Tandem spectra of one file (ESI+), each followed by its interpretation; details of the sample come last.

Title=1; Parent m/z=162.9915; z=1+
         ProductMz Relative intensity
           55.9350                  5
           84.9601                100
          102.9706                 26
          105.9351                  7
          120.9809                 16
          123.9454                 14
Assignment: Reads as inorganic or metal-containing ion. Confidence 0.80. Retention time: 1520 s.

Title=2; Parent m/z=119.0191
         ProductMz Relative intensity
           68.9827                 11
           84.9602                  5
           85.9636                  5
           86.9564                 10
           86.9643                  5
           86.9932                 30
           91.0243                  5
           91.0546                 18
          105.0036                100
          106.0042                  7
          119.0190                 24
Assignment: Likely magnesium adduct ion: MgC2H7O4+. Confidence 0.97. Retention time: 1520 s.

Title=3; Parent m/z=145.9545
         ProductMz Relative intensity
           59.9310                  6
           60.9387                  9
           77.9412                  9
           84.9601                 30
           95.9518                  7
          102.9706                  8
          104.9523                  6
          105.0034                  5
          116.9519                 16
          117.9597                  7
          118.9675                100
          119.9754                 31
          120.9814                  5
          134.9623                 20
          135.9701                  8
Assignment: Reads as inorganic or metal-containing ion. Confidence 0.80. Retention time: 1520 s.

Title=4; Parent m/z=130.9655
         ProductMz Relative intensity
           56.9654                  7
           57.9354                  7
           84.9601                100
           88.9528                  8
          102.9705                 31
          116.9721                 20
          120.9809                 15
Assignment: Reads as inorganic or metal-containing ion. Confidence 0.80. Retention time: 1521 s.

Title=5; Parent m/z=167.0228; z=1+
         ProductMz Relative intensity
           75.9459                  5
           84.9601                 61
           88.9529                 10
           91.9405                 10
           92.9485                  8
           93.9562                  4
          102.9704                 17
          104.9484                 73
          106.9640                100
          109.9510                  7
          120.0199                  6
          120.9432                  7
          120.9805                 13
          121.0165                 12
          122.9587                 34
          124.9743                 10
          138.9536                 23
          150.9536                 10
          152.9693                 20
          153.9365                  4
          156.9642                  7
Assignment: Reads as inorganic or metal-containing ion. Confidence 0.80. Retention time: 1519 s.

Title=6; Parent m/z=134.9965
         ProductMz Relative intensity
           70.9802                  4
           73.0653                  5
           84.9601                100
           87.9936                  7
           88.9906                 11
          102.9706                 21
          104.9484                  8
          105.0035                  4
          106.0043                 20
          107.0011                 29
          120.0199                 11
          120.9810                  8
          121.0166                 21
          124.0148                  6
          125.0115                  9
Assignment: Reads as metal adduct ion. Confidence 0.83. Retention time: 1522 s.

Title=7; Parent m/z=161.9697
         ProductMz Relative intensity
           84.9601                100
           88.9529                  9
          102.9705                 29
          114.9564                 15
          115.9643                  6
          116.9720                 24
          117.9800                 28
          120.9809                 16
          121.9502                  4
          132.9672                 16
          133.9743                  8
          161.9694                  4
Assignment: Reads as inorganic or metal-containing ion. Confidence 0.80. Retention time: 1522 s.

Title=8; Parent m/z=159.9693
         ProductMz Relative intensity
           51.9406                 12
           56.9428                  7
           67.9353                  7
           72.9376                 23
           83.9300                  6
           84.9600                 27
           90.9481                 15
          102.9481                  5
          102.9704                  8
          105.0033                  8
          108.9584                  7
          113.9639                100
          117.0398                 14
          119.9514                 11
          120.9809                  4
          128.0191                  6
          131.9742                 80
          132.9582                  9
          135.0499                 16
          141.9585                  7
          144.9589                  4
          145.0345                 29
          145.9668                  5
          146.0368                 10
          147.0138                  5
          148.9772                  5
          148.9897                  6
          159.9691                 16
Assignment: Reads as inorganic or metal-containing ion. Confidence 0.80. Retention time: 1519 s.

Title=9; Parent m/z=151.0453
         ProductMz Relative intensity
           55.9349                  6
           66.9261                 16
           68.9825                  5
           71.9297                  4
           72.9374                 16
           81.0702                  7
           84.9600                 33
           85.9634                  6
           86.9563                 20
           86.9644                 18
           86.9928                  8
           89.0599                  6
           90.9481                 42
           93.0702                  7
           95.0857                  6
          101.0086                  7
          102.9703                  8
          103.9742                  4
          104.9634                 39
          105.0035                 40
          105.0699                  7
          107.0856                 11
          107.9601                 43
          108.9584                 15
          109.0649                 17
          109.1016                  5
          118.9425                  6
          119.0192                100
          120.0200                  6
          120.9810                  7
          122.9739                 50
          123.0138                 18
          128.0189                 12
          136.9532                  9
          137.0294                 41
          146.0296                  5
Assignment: Losses from the precursor: C2H4 to 123.0138, CH4O to 119.0192, C2H6O to 105.0035. Low-mass fragments fit 105.0699 C8H9+. No confident formula. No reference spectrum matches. Retention time: 1519 s.

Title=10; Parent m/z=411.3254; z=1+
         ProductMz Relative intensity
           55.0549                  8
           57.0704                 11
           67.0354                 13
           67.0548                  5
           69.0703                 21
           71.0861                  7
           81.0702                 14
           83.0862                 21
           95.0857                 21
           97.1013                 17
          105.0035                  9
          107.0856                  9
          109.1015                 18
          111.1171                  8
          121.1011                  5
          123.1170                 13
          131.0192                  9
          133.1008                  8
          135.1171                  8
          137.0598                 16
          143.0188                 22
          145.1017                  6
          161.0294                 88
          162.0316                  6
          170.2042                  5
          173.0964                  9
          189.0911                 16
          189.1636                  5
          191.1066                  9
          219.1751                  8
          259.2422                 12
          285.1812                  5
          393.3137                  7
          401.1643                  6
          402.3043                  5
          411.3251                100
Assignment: The ion is C28H43O2+. A better scan would help confirm this. Confidence 0.96. Retention time: 1521 s.
Fragment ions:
  411.3251 = C28H43O2+ (precursor)
  259.2422 = C19H31+
  219.1751 = C15H23O+
  191.1066 = C12H15O2+
  189.1636 = C14H21+
  189.0911 = C12H13O2+
  173.0964 = C12H13O+
  145.1017 = C11H13+
  137.0598 = C8H9O2+
  135.1171 = C10H15+
  133.1008 = C10H13+
  123.1170 = C9H15+
  121.1011 = C9H13+
  111.1171 = C8H15+
  109.1015 = C8H13+
  107.0856 = C8H11+
  97.1013 = C7H13+
  95.0857 = C7H11+
  83.0862 = C6H11+
  81.0702 = C6H9+
  71.0861 = C5H11+
  69.0703 = C5H9+
  67.0548 = C5H7+
  57.0704 = C4H9+
  55.0549 = C4H7+

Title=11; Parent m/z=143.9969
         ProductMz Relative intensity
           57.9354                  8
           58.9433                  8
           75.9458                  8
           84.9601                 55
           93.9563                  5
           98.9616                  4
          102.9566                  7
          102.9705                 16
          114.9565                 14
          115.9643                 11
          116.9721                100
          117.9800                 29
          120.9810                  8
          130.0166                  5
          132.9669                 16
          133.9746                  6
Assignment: Reads as inorganic or metal-containing ion. Confidence 0.80. Retention time: 1520 s.

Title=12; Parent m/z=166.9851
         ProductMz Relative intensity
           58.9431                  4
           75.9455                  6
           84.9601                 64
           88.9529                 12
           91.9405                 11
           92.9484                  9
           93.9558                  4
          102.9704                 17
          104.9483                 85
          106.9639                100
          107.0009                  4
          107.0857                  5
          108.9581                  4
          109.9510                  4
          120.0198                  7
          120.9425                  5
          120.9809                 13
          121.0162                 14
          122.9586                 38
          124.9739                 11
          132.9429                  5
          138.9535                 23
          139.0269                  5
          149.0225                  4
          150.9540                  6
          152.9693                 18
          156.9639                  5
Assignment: Reads as inorganic or metal-containing ion. Confidence 0.80. Retention time: 1521 s.

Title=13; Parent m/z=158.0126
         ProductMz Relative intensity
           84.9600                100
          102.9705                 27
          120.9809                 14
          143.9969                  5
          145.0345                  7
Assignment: Likely calcium adduct ion: CaC4H8NO3+. Confidence 0.67. Retention time: 1521 s.

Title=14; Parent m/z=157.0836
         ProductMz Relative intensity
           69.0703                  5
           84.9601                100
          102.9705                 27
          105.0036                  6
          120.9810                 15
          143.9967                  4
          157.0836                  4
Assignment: The ion is C6H14NaO3+. This ion alone may not settle the call. Some main peaks are unassigned, so the spectrum may be mixed. Retention time: 1519 s.

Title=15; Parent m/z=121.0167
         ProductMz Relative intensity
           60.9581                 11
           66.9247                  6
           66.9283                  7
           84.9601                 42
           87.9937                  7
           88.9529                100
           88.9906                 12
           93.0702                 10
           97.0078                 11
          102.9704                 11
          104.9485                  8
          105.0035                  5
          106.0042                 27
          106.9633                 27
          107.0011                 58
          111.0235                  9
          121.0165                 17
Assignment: Losses from the precursor: CH4O to 88.9906. No confident formula. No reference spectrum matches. Retention time: 1521 s.

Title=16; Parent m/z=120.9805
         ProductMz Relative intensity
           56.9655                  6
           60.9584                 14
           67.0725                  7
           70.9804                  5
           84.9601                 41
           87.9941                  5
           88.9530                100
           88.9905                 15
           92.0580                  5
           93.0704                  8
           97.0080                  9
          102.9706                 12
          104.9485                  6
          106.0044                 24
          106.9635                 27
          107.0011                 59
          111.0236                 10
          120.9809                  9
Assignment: Losses from the precursor: H2O to 102.9706, 2 H2O to 84.9601, C2H4O2 to 60.9584. No confident formula. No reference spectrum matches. Retention time: 1520 s.

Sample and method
Species: Pavona decussata
MS platform: ThermoTM Q-ExactiveTM mass spectrometer
Preparation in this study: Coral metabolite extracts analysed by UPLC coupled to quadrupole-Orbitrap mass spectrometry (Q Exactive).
Run details: material: coral
Data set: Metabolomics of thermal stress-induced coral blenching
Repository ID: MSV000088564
